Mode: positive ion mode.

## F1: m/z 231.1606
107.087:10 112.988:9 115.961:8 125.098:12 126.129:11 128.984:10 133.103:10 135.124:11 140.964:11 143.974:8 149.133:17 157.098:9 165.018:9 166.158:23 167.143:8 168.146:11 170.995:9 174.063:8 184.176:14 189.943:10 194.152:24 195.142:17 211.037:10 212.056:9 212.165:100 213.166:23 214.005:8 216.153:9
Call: Low-mass fragments fit 126.129 C8H16N+, 125.098 C8H13O+. Observed at 5.5 min.

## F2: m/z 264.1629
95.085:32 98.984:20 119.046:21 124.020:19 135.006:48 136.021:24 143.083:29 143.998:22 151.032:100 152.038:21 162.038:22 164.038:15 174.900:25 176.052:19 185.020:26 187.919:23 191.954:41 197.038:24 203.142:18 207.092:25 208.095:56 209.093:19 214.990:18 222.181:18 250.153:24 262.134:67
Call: Best ion formula, uncertain: C15H23N2S+. What was isolated is the M+1 isotope of that ion. Observed at 9.3 min.

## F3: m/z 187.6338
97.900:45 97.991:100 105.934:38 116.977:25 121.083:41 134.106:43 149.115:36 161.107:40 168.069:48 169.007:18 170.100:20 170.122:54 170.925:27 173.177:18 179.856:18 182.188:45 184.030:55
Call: Unassigned. Observed at 10.7 min.

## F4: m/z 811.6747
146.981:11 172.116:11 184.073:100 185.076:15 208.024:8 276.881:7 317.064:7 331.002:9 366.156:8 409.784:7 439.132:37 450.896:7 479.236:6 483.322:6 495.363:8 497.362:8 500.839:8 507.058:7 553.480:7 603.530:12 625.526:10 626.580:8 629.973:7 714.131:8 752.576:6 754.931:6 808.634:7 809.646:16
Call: Likely the lipid SM 42:3;O2 (C47H91N2O6P, [M+H]+). Observed at 11.4 min.

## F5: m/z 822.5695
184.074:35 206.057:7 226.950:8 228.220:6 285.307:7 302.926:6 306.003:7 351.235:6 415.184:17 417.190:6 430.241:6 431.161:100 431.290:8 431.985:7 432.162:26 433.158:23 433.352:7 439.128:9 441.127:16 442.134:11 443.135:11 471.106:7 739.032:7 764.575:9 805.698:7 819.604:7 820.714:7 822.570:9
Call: Best ion formula, uncertain: C46H81NO9P+. Observed at 12.6 min.

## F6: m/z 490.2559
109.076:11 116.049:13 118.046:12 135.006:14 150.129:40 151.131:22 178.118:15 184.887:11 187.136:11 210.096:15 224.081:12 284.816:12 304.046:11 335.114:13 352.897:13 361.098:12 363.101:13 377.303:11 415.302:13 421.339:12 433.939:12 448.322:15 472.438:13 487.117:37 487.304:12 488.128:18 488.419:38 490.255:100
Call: Low-mass fragments fit 150.129 C10H16N+. Observed at 13.1 min.

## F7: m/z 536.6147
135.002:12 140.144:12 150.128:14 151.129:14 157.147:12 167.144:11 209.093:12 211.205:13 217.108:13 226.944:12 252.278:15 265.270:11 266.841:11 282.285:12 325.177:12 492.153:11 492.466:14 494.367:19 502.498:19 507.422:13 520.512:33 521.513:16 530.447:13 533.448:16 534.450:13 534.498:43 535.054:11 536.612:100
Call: Low-mass fragments fit 167.144 C11H19O+, 150.128 C10H16N+, 140.144 C9H18N+. Observed at 13.8 min.

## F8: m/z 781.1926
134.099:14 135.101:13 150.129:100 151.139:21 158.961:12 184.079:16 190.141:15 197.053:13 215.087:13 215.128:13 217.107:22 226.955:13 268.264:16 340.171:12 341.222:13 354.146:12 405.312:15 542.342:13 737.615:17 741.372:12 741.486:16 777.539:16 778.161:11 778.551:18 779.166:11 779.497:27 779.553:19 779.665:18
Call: Low-mass fragments fit 150.129 C10H16N+, 135.101 C6H15O3+. Observed at 14.0 min.

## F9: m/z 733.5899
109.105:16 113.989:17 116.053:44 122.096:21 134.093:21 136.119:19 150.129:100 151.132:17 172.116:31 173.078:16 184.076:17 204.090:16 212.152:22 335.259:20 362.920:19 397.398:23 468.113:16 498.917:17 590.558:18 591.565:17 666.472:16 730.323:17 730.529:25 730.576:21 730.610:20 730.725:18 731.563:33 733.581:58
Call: Low-mass fragments fit 150.129 C10H16N+. Observed at 14.1 min.

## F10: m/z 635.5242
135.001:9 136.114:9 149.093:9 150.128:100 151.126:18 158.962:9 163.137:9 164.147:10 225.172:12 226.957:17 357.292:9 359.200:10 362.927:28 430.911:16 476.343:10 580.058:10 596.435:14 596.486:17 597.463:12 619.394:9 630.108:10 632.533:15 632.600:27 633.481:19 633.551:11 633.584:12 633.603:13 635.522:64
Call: Low-mass fragments fit 150.128 C10H16N+, 136.114 C9H14N+. Observed at 14.1 min.

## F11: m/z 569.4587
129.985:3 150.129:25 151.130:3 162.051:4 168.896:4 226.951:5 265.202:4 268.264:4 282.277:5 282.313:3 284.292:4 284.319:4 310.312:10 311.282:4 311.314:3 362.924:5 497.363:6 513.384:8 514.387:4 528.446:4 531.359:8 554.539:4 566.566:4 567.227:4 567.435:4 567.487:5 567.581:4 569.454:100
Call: Low-mass fragments fit 150.129 C10H16N+. Observed at 14.2 min.

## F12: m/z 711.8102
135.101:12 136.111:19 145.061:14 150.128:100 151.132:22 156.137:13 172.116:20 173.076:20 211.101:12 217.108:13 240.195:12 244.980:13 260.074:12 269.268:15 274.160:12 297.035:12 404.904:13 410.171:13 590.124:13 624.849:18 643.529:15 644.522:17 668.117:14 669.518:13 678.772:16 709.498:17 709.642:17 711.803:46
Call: Low-mass fragments fit 150.128 C10H16N+, 135.101 C6H15O3+. Observed at 14.3 min.

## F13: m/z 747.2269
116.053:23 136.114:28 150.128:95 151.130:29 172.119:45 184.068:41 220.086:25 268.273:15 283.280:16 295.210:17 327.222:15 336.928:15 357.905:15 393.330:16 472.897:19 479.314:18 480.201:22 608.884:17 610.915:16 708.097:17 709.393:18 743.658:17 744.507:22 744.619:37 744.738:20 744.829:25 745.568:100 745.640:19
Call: Low-mass fragments fit 150.128 C10H16N+, 136.114 C9H14N+. Observed at 14.4 min.

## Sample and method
Organism or sample type: Streptococcus mutans
MS platform: maXis
Sample metadata: material: biofilm extract
Title: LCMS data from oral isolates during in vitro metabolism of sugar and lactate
Keywords: oral bacteria
